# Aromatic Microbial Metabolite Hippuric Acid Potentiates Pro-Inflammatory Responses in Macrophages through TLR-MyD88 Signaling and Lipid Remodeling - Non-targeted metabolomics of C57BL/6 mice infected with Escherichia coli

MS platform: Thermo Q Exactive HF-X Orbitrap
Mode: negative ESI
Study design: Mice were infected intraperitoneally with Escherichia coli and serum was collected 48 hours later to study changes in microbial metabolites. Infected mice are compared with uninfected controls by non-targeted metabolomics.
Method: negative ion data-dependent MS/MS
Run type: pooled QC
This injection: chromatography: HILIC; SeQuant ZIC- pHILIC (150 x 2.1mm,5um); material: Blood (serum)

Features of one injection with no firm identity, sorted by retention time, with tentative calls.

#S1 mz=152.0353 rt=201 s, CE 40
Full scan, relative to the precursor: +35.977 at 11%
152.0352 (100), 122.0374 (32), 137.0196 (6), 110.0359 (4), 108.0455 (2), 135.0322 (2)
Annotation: C7H6NO3-; most likely C7H7NO3 as [M-H]-. No structure assigned.

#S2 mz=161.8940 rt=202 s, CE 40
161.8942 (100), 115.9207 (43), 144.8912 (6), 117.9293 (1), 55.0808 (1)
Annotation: Reads as inorganic or metal-containing ion. Estimated probability 0.80.

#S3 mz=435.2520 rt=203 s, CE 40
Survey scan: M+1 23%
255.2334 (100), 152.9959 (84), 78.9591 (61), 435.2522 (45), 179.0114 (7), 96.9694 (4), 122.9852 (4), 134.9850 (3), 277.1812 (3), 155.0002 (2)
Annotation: C21H40O7P-; most likely C21H41O7P as [M-H]-. No structure assigned. Likely class: Glycerophospholipids. Estimated probability 0.98.
Fragment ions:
  78.9591 O3P-
  96.9694 H2O4P-
  152.9959 C3H6O5P-
  179.0114 C5H8O5P-
  255.2334 C16H31O2-
  435.2522 precursor

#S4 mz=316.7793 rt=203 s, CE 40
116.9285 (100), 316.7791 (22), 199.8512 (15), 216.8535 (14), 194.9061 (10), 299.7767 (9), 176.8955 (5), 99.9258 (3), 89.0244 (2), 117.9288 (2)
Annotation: Reads as inorganic or metal-containing ion. Estimated probability 0.80.

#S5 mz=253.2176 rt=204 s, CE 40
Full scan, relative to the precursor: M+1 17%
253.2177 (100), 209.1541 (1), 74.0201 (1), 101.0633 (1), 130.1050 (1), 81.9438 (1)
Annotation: C16H29O2-; most likely C16H30O2 as [M-H]-. No structure assigned.

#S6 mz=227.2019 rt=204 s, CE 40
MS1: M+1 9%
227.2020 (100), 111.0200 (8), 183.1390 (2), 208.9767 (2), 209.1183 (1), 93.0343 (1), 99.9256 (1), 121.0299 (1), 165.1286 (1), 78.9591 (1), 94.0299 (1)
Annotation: Ion formula probably C14H27O2-.

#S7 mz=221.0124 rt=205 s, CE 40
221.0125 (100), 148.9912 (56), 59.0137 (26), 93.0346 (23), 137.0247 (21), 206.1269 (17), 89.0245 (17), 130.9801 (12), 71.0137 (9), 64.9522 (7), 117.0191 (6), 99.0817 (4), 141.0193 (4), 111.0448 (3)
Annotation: Formula candidates: C7H9O6S- 0.72; C10H6ClN2O2- 0.26. Top candidate: [M-H]- of C7H10O6S. If C7H9O6S-: fragments: 148.9912 C4H5O4S-, 141.0193 C6H5O4-, 137.0247 C7H5O3-, 130.9801 C4H3O3S-, 117.0191 C4H5O4-, 111.0448 C6H7O2-, 93.0346 C6H5O-, 89.0245 C3H5O3-, 71.0137 C3H3O2-, 59.0137 C2H3O2-.

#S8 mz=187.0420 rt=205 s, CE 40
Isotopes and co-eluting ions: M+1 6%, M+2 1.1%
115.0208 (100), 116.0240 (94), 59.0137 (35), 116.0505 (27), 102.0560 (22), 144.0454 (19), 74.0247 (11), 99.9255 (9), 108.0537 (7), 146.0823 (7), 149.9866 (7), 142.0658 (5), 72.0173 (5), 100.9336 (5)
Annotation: No annotation.

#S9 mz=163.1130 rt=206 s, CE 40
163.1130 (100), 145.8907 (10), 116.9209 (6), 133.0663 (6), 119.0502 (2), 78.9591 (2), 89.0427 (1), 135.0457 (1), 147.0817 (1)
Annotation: C11H15O-; most likely C11H16O as [M-H]-. No structure assigned. The spectrum may be mixed.

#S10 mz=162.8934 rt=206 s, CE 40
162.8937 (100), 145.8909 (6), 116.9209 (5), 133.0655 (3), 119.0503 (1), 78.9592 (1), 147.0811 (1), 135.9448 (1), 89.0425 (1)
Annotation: Unknown. The spectrum may be mixed.

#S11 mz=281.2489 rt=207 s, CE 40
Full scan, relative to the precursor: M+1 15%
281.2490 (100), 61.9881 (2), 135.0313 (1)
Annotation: Ion formula C18H33O2-; adduct and structure open.

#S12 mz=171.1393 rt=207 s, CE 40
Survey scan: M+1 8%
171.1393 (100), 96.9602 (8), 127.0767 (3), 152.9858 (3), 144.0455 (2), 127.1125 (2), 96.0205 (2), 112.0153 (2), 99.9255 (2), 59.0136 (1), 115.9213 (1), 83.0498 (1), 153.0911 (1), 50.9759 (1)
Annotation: C10H19O2-; most likely C10H20O2 as [M-H]-. No structure assigned.

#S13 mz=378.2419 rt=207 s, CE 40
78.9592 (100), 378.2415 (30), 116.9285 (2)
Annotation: Probably SPBP 18:1;O2, C18H38NO5P, as [M-H]-. Estimated probability 0.81.
Fragment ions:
  78.9592 O3P-
  378.2415 precursor

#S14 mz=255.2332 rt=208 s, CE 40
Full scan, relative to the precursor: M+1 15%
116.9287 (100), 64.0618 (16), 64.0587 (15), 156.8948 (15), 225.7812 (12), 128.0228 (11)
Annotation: C16H31O2-; most likely C16H32O2 as [M-H]-. No structure assigned. Much of the strong signal is not assigned to this ion.

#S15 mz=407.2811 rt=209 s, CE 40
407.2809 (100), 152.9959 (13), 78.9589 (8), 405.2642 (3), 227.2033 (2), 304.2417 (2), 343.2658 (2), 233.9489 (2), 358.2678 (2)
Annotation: Ion formula probably C24H39O5-.

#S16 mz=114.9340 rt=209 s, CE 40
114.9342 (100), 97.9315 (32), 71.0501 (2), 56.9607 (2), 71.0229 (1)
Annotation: Reads as inorganic or metal-containing ion. Estimated probability 0.65. The spectrum may be mixed.

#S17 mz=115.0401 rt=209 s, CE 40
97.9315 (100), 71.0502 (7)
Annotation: C5H7O3-; most likely C5H8O3 as [M-H]-. No structure assigned. The spectrum may be mixed.

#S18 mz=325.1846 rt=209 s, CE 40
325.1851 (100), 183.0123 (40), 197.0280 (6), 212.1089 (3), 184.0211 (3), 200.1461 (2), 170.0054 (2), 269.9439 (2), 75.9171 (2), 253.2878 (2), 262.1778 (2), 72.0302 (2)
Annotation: C18H29O3S-; most likely C18H30O3S as [M-H]-. No structure assigned. The call may need more than this one scan. Estimated probability 0.70.
Fragment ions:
  183.0123 C8H7O3S-
  197.0280 C9H9O3S-
  325.1851 precursor
Possible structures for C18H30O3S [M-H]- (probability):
  0.13 4-dodecan-2-ylbenzenesulfonic acid, CCCCCCCCCCC(C)c1ccc(S(=O)(=O)O)cc1
  0.09 4-dodecan-3-ylbenzenesulfonic acid, CCCCCCCCCC(CC)c1ccc(S(=O)(=O)O)cc1
  0.04 4-dodecan-4-ylbenzenesulfonic acid, CCCCCCCCC(CCC)c1ccc(S(=O)(=O)O)cc1
  0.74 not listed

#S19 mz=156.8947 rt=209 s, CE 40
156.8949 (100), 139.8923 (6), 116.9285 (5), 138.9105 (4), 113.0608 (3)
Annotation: Reads as inorganic or metal-containing ion. Estimated probability 0.80. The spectrum may be mixed.

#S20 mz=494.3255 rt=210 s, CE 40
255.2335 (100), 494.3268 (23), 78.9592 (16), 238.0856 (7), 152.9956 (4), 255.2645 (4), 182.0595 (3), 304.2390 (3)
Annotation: C24H49NO7P-; most likely C24H50NO7P as [M-H]-. No structure assigned. Likely class: Glycerophospholipids. Estimated probability 0.99.
Fragment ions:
  78.9592 O3P-
  152.9956 C3H6O5P-
  238.0856 C8H17NO5P-
  255.2335 C16H31O2-
  494.3268 precursor

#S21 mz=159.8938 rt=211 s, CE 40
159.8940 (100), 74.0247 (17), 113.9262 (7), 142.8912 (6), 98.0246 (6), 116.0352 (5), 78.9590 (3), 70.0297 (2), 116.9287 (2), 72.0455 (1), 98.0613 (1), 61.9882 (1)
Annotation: Reads as inorganic or metal-containing ion. This scan alone may not settle the call. Estimated probability 0.78.

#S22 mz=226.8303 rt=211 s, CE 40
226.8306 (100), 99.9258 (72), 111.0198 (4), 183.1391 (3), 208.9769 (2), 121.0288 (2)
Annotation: Reads as inorganic or metal-containing ion. Estimated probability 0.80. The spectrum may be mixed.

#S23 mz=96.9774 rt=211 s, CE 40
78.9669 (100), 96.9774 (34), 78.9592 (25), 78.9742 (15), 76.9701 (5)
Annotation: Reads as inorganic or metal-containing ion. Estimated probability 0.80.

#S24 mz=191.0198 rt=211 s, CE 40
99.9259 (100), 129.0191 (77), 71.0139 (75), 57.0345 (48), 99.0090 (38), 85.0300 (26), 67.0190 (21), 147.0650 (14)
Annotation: C6H7O7-; most likely C6H8O7 as [M-H]-. No structure assigned. Estimated probability 1.00.
Fragment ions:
  57.0345 C3H5O-
  67.0190 C4H3O-
  71.0139 C3H3O2-
  85.0300 C4H5O2-
  99.0090 C4H3O3- (C2H4O4 lost)
  129.0191 C5H5O4- (CH2O3 lost)
Possible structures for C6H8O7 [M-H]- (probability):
  0.30 Citric acid, O=C(O)CC(O)(CC(=O)O)C(=O)O
  0.08 O=C(O)C1(O)C(=O)OC(CO)C1O
  0.07 Isocitric acid, O=C(O)CC(C(=O)O)C(O)C(=O)O
  0.06 galactaro-1,5-lactone, O=C1OC(C(=O)O)C(O)C(O)C1O
  0.03 O=C(O)C(O)C1OC(O)C(=O)C1O (in silico)
  0.46 not listed

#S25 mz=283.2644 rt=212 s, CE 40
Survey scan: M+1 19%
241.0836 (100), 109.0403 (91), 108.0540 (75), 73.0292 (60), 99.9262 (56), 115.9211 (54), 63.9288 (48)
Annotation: Ion formula probably C18H35O2-. Much of the strong signal is not assigned to this ion.

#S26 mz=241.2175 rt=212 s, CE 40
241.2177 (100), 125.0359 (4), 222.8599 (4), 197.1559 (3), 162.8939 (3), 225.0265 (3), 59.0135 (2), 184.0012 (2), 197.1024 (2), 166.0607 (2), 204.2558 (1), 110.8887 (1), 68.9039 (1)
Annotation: C15H29O2-; most likely C15H30O2 as [M-H]-. No structure assigned.

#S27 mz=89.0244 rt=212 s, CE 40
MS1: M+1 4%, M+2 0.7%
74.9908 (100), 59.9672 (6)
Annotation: Ion formula probably C3H5O3-. Much of the strong signal is not assigned to this ion.

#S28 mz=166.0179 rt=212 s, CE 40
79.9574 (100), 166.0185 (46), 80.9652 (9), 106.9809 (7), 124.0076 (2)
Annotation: Likely N-Acetyltaurine, CC(=O)NCCS(=O)(=O)O (C4H9NO4S, [M-H]-). Likely class: Organic sulfonic acids and derivatives. Estimated probability 0.72. The spectrum may be mixed.
Fragment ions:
  80.9652 HO3S- (C4H7NO lost)
  106.9809 C2H3O3S- (C2H5NO lost)
  166.0185 precursor
Possible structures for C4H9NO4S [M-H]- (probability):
  0.72 N-Acetyltaurine, CC(=O)NCCS(=O)(=O)O
  0.28 not listed

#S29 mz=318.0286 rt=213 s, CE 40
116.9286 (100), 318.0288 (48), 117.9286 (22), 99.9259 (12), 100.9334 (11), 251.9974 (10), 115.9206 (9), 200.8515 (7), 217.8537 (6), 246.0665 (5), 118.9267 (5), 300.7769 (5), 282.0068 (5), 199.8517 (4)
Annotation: Reads as inorganic or metal-containing ion. Estimated probability 0.80.
